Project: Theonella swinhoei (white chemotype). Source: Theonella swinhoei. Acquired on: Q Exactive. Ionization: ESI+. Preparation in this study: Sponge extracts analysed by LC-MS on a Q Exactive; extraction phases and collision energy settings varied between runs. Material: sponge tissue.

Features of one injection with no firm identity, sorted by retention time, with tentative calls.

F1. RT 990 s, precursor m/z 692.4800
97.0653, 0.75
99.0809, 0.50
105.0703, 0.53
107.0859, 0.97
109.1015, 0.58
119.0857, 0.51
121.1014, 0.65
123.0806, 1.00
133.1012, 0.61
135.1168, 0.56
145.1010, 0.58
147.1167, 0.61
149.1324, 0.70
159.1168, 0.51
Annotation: Small ions: 159.1168 C12H15+, 149.1324 C11H17+, 145.1010 C11H13+, 135.1168 C10H15+, 133.1012 C10H13+, 121.1014 C9H13+, 119.0857 C9H11+, 109.1015 C8H13+, 107.0859 C8H11+, 105.0703 C8H9+, 99.0809 C6H11O+, 97.0653 C6H9O+.

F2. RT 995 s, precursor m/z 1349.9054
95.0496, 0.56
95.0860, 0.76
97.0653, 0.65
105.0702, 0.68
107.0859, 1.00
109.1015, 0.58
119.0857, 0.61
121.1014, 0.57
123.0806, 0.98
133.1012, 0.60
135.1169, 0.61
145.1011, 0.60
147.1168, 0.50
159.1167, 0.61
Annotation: Small ions: 147.1168 C11H15+, 145.1011 C11H13+, 135.1169 C10H15+, 133.1012 C10H13+, 121.1014 C9H13+, 119.0857 C9H11+, 109.1015 C8H13+, 107.0859 C8H11+, 105.0702 C8H9+, 97.0653 C6H9O+, 95.0860 C7H11+, 95.0496 C6H7O+.

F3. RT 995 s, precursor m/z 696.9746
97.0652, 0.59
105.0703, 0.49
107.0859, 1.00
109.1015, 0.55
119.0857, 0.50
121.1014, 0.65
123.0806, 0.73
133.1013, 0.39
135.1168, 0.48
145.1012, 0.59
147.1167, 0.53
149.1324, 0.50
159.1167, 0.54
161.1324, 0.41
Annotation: Small ions: 149.1324 C11H17+, 145.1012 C11H13+, 135.1168 C10H15+, 133.1013 C10H13+, 121.1014 C9H13+, 119.0857 C9H11+, 109.1015 C8H13+, 107.0859 C8H11+, 105.0703 C8H9+, 97.0652 C6H9O+.

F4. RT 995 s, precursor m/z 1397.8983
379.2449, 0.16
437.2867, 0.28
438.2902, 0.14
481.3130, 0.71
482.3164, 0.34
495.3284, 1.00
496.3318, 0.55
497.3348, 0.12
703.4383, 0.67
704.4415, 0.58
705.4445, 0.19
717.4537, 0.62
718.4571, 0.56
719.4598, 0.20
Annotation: Tentatively swinholide B, COC1CC(C)OC(CCC(C)C(O)C(C)C2OC(=O)C=CC(C)=CCC(O)CC3C=CCC(CC(OC)C(C)C(O)CC(O)C(C)C(C(C)C(O)C(C)CCC4CC(OC)CC(C)O4)OC(=O)C=CC(C)=CCC(O)CC4C=CCC(CC(OC)CC(O)CC(O)C2C)O4)O3)C1 or a related isomer (C77H130O20, [M+Na]+).
Assigned peaks: 379.2449 = C29H31+; 437.2867 = C32H37O+; 438.2902 = C30H39NaO+•; 481.3130 = C34H41O2+; 495.3284 = C35H43O2+; 496.3318 = C33H45NaO2+•

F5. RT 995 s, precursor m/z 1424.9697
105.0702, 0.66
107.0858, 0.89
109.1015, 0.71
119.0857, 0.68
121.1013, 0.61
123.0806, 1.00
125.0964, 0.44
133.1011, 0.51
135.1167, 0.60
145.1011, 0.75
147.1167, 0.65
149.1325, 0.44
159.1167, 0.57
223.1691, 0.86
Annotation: Ion formula probably C78H138NO21+.
Assigned peaks: 105.0702 = C8H9+; 107.0858 = C8H11+; 109.1015 = C8H13+; 119.0857 = C9H11+; 121.1013 = C9H13+; 123.0806 = C8H11O+; 125.0964 = C8H13O+; 133.1011 = C10H13+; 135.1167 = C10H15+; 145.1011 = C11H13+; 147.1167 = C11H15+; 149.1325 = C11H17+; 159.1167 = C12H15+

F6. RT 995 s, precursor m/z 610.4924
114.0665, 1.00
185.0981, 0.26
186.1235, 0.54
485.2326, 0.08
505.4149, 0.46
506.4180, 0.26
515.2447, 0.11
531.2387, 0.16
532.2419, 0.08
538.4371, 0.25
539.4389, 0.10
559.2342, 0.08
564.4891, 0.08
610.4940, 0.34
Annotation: Small ions: 114.0665 C4H8N3O+.

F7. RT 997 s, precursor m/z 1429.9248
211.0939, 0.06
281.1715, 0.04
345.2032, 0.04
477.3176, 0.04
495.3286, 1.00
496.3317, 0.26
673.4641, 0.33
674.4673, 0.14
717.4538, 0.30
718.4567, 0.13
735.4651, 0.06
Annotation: Ion formula probably C78H134NaO21+.

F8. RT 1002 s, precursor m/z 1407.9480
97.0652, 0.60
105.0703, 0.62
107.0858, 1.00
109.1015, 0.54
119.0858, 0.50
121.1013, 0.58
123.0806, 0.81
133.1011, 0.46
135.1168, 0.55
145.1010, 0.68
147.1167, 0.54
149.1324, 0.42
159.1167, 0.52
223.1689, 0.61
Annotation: Ion formula probably C78H135O21+. Another ion of the same compound would help confirm this.
Assigned peaks: 97.0652 = C6H9O+; 105.0703 = C8H9+; 107.0858 = C8H11+; 109.1015 = C8H13+; 119.0858 = C9H11+; 121.1013 = C9H13+; 123.0806 = C8H11O+; 133.1011 = C10H13+; 135.1168 = C10H15+; 145.1010 = C11H13+; 147.1167 = C11H15+; 149.1324 = C11H17+; 159.1167 = C12H15+

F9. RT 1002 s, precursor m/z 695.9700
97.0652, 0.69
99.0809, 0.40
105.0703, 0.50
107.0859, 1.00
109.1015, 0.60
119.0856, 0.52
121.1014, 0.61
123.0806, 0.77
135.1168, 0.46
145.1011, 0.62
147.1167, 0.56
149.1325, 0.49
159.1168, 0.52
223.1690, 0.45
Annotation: Small ions: 159.1168 C12H15+, 149.1325 C11H17+, 147.1167 C11H15+, 145.1011 C11H13+, 135.1168 C10H15+, 121.1014 C9H13+, 119.0856 C9H11+, 109.1015 C8H13+, 107.0859 C8H11+, 105.0703 C8H9+, 99.0809 C6H11O+, 97.0652 C6H9O+.

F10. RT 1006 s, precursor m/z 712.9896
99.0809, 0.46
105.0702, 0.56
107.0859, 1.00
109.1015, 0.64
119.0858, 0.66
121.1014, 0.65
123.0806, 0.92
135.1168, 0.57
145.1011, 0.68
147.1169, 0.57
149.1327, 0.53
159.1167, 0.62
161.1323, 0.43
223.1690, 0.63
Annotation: Small ions: 149.1327 C11H17+, 147.1169 C11H15+, 145.1011 C11H13+, 135.1168 C10H15+, 121.1014 C9H13+, 119.0858 C9H11+, 109.1015 C8H13+, 107.0859 C8H11+, 105.0702 C8H9+, 99.0809 C6H11O+.

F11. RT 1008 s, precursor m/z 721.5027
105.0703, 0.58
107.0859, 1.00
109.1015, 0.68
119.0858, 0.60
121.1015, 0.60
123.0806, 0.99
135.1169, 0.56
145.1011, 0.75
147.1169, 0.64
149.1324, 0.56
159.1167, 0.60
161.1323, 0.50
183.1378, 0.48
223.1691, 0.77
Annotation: Small ions: 149.1324 C11H17+, 147.1169 C11H15+, 145.1011 C11H13+, 135.1169 C10H15+, 121.1015 C9H13+, 119.0858 C9H11+, 109.1015 C8H13+, 107.0859 C8H11+, 105.0703 C8H9+.

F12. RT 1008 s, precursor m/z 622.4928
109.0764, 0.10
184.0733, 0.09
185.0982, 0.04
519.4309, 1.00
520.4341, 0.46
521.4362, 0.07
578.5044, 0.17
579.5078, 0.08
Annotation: Mass differences fit CO2 to 578.5044. Small ions: 109.0764 C6H9N2+.

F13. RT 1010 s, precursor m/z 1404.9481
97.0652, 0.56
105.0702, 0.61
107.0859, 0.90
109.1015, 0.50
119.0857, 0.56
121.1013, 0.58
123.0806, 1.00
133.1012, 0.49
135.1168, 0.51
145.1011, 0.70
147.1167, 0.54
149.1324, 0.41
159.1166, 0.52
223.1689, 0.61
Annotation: Ion formula probably C78H134NO20+. Another ion of the same compound would help confirm this.
Assigned peaks: 97.0652 = C6H9O+; 105.0702 = C8H9+; 107.0859 = C8H11+; 109.1015 = C8H13+; 119.0857 = C9H11+; 121.1013 = C9H13+; 123.0806 = C8H11O+; 133.1012 = C10H13+; 135.1168 = C10H15+; 145.1011 = C11H13+; 147.1167 = C11H15+; 149.1324 = C11H17+; 159.1166 = C12H15+

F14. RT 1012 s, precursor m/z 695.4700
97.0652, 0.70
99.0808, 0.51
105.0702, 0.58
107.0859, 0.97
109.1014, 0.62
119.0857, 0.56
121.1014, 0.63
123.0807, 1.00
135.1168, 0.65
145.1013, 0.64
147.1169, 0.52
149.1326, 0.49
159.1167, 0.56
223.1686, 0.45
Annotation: Small ions: 149.1326 C11H17+, 147.1169 C11H15+, 145.1013 C11H13+, 135.1168 C10H15+, 123.0807 C8H11O+, 121.1014 C9H13+, 119.0857 C9H11+, 109.1014 C8H13+, 107.0859 C8H11+, 105.0702 C8H9+, 99.0808 C6H11O+, 97.0652 C6H9O+.

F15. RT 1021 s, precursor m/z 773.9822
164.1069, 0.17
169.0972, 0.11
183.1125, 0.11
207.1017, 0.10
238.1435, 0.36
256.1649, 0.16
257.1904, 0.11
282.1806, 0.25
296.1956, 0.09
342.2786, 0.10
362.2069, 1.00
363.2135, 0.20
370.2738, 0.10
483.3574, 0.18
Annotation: Unassigned.

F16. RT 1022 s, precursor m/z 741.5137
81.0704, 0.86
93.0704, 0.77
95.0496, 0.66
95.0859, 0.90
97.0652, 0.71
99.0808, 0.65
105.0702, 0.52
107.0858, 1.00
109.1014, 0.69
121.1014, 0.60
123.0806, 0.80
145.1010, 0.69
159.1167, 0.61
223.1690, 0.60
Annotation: Small ions: 121.1014 C9H13+, 109.1014 C8H13+, 107.0858 C8H11+, 105.0702 C8H9+, 99.0808 C6H11O+, 97.0652 C6H9O+, 95.0859 C7H11+, 95.0496 C6H7O+, 93.0704 C7H9+, 81.0704 C6H9+.

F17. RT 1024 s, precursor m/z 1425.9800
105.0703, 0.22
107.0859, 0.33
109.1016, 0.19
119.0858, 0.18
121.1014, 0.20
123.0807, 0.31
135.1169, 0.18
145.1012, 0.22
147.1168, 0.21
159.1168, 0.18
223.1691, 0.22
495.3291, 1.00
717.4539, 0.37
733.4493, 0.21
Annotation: Small ions: 159.1168 C12H15+, 147.1168 C11H15+, 145.1012 C11H13+, 135.1169 C10H15+, 121.1014 C9H13+, 119.0858 C9H11+, 109.1016 C8H13+, 107.0859 C8H11+, 105.0703 C8H9+.

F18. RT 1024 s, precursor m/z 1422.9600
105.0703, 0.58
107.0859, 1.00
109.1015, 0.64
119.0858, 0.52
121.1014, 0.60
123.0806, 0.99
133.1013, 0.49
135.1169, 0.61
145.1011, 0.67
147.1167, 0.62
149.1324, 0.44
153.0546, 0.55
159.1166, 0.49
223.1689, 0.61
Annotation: Small ions: 149.1324 C11H17+, 145.1011 C11H13+, 135.1169 C10H15+, 133.1013 C10H13+, 121.1014 C9H13+, 119.0858 C9H11+, 109.1015 C8H13+, 107.0859 C8H11+, 105.0703 C8H9+.

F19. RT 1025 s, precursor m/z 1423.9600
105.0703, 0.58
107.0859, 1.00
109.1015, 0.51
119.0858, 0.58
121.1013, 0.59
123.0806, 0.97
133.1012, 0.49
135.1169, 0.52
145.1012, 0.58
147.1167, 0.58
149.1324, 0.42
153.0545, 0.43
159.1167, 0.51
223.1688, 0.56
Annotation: Small ions: 149.1324 C11H17+, 147.1167 C11H15+, 145.1012 C11H13+, 135.1169 C10H15+, 133.1012 C10H13+, 121.1013 C9H13+, 119.0858 C9H11+, 109.1015 C8H13+, 107.0859 C8H11+, 105.0703 C8H9+.

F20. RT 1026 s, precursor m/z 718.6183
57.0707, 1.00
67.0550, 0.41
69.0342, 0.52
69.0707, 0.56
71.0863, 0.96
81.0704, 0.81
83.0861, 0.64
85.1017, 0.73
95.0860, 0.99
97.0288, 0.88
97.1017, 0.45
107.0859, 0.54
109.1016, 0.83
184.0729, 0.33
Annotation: Formula candidates: C41H84NO8+, score 0.89. Under C41H84NO8+: fragment formulas: 109.1016 C8H13+, 107.0859 C8H11+, 97.1017 C7H13+, 97.0288 C5H5O2+, 95.0860 C7H11+, 85.1017 C6H13+, 83.0861 C6H11+, 81.0704 C6H9+, 71.0863 C5H11+, 69.0707 C5H9+, 69.0342 C4H5O+, 67.0550 C5H7+, 57.0707 C4H9+.

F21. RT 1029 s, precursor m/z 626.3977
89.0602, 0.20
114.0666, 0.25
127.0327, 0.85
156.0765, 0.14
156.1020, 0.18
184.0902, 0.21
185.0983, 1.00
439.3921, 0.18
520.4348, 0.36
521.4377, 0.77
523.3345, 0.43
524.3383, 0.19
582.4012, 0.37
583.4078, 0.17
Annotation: Small ions: 114.0666 C4H8N3O+, 89.0602 C4H9O2+. Often a marker: 89.0602 (polyethylene glycol unit); isomers are possible.

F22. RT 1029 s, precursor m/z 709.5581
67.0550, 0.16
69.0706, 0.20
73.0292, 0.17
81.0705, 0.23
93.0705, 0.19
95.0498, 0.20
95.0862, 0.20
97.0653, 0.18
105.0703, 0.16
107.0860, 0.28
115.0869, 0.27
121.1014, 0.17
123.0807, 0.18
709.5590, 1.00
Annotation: Small ions: 123.0807 C8H11O+, 121.1014 C9H13+, 115.0869 C5H11N2O+, 107.0860 C8H11+, 105.0703 C8H9+, 97.0653 C6H9O+, 95.0862 C7H11+, 95.0498 C6H7O+, 93.0705 C7H9+, 81.0705 C6H9+, 73.0292 C3H5O2+, 69.0706 C5H9+, 67.0550 C5H7+.

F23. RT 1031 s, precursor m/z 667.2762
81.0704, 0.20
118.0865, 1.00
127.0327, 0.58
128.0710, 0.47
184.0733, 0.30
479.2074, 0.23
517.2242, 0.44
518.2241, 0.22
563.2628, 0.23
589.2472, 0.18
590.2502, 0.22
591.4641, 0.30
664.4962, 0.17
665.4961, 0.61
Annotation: Small ions: 128.0710 C6H10NO2+, 118.0865 C5H12NO2+, 81.0704 C6H9+.

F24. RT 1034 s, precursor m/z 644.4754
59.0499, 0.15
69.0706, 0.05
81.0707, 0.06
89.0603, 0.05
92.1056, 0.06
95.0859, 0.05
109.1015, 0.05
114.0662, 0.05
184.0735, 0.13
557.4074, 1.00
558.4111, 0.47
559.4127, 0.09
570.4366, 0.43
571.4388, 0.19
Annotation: Small ions: 114.0662 C4H8N3O+, 89.0603 C4H9O2+, 81.0707 C6H9+, 59.0499 C3H7O+.

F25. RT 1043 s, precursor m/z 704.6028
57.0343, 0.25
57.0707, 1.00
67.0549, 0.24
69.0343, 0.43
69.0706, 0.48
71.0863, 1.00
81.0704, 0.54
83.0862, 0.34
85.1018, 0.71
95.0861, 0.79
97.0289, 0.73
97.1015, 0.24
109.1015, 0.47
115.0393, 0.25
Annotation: Tentatively CCCCCCC(C)CCCCCCCCCOCC(O)COC1C(O)C(O)C(O)C1OC(=O)CCCCCCCCCCC(C)CC or a related isomer (C40H78O8, [M+NH4]+).
Assigned peaks: 57.0343 = C3H5O+; 57.0707 = C4H9+; 67.0549 = C5H7+; 69.0343 = C4H5O+; 69.0706 = C5H9+; 71.0863 = C5H11+; 81.0704 = C6H9+; 83.0862 = C6H11+; 85.1018 = C6H13+; 95.0861 = C7H11+; 97.0289 = C5H5O2+; 97.1015 = C7H13+; 109.1015 = C8H13+; 115.0393 = C5H7O3+

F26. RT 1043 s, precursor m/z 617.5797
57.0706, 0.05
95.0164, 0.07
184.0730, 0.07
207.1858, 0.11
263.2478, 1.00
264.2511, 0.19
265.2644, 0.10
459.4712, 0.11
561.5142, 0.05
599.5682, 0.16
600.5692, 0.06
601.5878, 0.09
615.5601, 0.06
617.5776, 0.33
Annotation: Small ions: 57.0706 C4H9+.

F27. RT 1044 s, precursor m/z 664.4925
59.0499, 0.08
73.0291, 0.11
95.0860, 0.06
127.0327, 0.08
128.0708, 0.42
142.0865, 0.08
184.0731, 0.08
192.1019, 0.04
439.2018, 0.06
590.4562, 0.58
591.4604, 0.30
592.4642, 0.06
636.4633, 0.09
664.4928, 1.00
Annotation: Mass differences fit C2H4 to 636.4633. Small ions: 95.0860 C7H11+, 73.0291 C3H5O2+, 59.0499 C3H7O+.

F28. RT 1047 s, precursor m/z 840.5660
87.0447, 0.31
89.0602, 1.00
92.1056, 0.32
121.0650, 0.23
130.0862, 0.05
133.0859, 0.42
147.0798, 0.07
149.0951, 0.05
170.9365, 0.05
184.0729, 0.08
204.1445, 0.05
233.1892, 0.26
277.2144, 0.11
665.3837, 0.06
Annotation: [M+NH4]+ of C42H78O15, probably Triton X-100.14, CC(C)(C)CC(C)(C)c1ccc(OCCOCCOCCOCCOCCOCCOCCOCCOCCOCCOCCOCCOCCOCCO)cc1. Class: Benzene and substituted derivatives.
Assigned peaks: 87.0447 = C4H7O2+; 89.0602 = C4H9O2+ (*CCOCCO); 121.0650 = C8H9O+; 133.0859 = C6H13O3+ (*CCOCCOCCO)
Ranked candidates for C42H78O15 [M+NH4]+: Triton X-100.14, CC(C)(C)CC(C)(C)c1ccc(OCCOCCOCCOCCOCCOCCOCCOCCOCCOCCOCCOCCOCCOCCO)cc1 (0.72); CCCCCCCCc1ccc(OCCOCCOCCOCCOCCOCCOCCOCCOCCOCCOCCOCCOCCOCCO)cc1 (0.03); not listed (0.25)

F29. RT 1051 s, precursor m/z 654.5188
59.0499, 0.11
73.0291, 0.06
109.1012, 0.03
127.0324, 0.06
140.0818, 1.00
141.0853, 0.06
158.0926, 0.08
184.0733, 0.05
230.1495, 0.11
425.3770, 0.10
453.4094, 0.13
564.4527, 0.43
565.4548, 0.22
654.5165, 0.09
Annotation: Small ions: 158.0926 C6H12N3O2+, 140.0818 C6H10N3O+, 73.0291 C3H5O2+, 59.0499 C3H7O+.
